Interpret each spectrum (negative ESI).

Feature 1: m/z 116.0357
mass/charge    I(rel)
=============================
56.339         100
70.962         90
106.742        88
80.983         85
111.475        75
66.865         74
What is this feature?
Tentative composition C4H6NO3-. A better scan would help confirm this. Much of the strong signal is not assigned to this ion. Retention time: 1544 s. CE 37.

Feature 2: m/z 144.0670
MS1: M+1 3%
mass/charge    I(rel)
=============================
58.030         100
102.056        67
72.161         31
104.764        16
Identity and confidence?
Tentatively 4-acetamidobutanoate, CC(=O)NCCCC(=O)O (C6H11NO3, [M-H]-). Likely class: Carboxylic acids and derivatives. Retention time: 1549 s. CE 37.
Ranked candidates for C6H11NO3 [M-H]-: 4-acetamidobutanoate, CC(=O)NCCCC(=O)O (0.69); 2-acetamidobutanoic acid, CCC(NC(C)=O)C(=O)O (0.03); 3-acetamidobutanoic acid, CC(=O)NC(C)CC(=O)O (0.03); something else (0.25)
Peak assignments: 58.030 = C2H4NO- (C4H6O2 lost); 102.056 = C4H8NO2- (C2H2O lost)

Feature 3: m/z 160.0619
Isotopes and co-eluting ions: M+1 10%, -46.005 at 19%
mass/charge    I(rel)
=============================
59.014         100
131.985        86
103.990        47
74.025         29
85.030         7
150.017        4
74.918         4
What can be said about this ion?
The ion is C6H10NO4-. Much of the strong signal is not assigned to this ion. Retention time: 1538 s. CE 37.

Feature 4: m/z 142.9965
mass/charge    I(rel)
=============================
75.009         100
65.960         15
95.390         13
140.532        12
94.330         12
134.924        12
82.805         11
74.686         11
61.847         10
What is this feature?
Tentative composition C3H4NaO5-. Another ion of the same compound would help confirm this. Retention time: 1551 s. CE 37.
Peak assignments: 75.009 = C2H3O3- (CHNaO2 lost)

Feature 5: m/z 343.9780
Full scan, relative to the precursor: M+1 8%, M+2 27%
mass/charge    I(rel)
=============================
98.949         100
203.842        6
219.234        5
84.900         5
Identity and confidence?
Likely inorganic or metal-containing ion. Retention time: 1548 s. CE 37.

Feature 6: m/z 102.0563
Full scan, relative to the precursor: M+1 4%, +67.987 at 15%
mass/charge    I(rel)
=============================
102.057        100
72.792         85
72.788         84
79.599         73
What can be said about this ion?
The ion is C4H8NO2-. A better scan would help confirm this. Much of the strong signal is not assigned to this ion. Retention time: 1538 s. CE 37.

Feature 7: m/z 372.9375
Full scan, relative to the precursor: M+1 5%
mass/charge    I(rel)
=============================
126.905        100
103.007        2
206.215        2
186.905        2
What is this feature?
Likely inorganic or metal-containing ion. Retention time: 1546 s. CE 37.

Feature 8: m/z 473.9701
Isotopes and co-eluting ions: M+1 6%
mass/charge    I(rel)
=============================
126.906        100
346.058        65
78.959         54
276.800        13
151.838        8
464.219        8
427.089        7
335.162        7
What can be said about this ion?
Likely inorganic or metal-containing ion. Retention time: 1546 s. CE 37.

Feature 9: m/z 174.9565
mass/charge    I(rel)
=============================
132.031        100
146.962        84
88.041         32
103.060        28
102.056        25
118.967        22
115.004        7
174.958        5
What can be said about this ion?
Likely inorganic or metal-containing ion. A better scan would help confirm this. The spectrum may be mixed. Retention time: 1550 s. CE 37.

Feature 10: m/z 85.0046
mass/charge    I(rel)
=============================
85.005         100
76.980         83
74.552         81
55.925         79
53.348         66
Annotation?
The ion is C2HN2O2-. A better scan would help confirm this. Much of the strong signal is not assigned to this ion. Retention time: 1541 s. CE 37.

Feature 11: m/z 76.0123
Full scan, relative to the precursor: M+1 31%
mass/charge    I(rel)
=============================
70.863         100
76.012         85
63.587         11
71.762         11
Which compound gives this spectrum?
The ion is C2H3O3-. What was isolated is the M+1 isotope of that ion. Retention time: 1539 s. CE 37.

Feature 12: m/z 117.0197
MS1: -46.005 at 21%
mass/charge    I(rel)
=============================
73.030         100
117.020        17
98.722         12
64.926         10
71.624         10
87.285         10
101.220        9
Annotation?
The ion is C4H5O4-. A better scan would help confirm this. Retention time: 1549 s. CE 37.
Peak assignments: 73.030 = C3H5O2- (CO2 lost); 117.020 = C4H5O4- (precursor)

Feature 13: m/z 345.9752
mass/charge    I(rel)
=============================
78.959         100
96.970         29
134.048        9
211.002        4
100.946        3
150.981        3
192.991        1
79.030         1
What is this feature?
Likely inorganic or metal-containing ion. The spectrum may be mixed. Retention time: 1547 s. CE 37.

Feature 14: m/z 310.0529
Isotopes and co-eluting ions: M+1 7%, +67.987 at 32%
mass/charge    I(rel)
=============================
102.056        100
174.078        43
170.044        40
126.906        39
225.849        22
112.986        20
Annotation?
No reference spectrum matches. Formula: undetermined. Retention time: 1543 s. CE 37.

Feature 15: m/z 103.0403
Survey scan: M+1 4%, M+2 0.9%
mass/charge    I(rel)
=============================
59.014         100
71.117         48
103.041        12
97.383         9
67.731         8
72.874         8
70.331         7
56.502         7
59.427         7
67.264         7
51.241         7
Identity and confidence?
The ion is C4H7O3-. A better scan would help confirm this. Retention time: 1548 s. CE 37.
Peak assignments: 59.014 = C2H3O2- (C2H4O lost); 103.041 = C4H7O3- (precursor)

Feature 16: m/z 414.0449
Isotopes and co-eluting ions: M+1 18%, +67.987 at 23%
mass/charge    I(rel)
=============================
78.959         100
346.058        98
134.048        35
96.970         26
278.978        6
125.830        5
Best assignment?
Tentatively adenosine 5'-monophosphate, Nc1ncnc2c1ncn2C1OC(COP(=O)(O)O)C(O)C1O or a related isomer (C10H14N5O7P, [M-H+HCOONa]-). Another ion of the same compound would help confirm this. Retention time: 1539 s. CE 37.
Peak assignments: 78.959 = O3P-; 96.970 = H2O4P-; 134.048 = C5H4N5-; 278.978 = C5H4N4O8P-; 346.058 = C10H13N5O7P- (CHNaO2 lost)

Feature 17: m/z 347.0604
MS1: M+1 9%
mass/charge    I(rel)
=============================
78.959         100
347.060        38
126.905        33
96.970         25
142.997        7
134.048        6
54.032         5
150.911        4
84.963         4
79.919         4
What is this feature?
Likely inorganic or metal-containing ion. Retention time: 1542 s. CE 37.

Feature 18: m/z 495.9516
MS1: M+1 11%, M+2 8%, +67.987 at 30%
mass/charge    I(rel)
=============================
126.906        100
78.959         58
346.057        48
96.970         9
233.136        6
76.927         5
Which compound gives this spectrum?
Likely inorganic or metal-containing ion. Retention time: 1543 s. CE 37.

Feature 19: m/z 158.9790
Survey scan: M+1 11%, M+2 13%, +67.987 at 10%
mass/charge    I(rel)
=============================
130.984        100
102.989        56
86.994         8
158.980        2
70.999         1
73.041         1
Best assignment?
Probably not a sample metabolite as such: magnesium adduct ion, MgC3H3O6-. Retention time: 1539 s. CE 37.

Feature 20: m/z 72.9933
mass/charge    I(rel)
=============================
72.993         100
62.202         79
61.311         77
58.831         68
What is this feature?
The ion is C2HO3-. A better scan would help confirm this. Retention time: 1541 s. CE 37.

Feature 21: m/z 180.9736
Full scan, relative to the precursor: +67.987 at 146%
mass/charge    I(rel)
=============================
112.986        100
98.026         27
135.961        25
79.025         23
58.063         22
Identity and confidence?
C3HF3NaO4-; most likely C2HF3O2 as [M-H+HCOONa]-. No structure assigned. Another ion of the same compound would help confirm this. Retention time: 1538 s. CE 37.
Peak assignments: 112.986 = C2F3O2- (CHNaO2 lost)

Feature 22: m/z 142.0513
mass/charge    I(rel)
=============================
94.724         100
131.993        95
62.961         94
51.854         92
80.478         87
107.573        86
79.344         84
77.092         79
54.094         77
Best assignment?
Tentative composition C6H8NO3-. Much of the strong signal is not assigned to this ion. Retention time: 1540 s. CE 37.

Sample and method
Organism: Mus musculus
Instrument: Thermo Q Exactive Plus Orbitrap
Treatment: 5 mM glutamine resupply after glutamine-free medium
Material: primary hepatocytes
Genotype: wild type
Time: 60 min after glutamine
Sample: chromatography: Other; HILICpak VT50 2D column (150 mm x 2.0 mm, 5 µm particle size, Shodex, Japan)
Dataset: GLS2KO vs WT mouse hepatocytes
Repository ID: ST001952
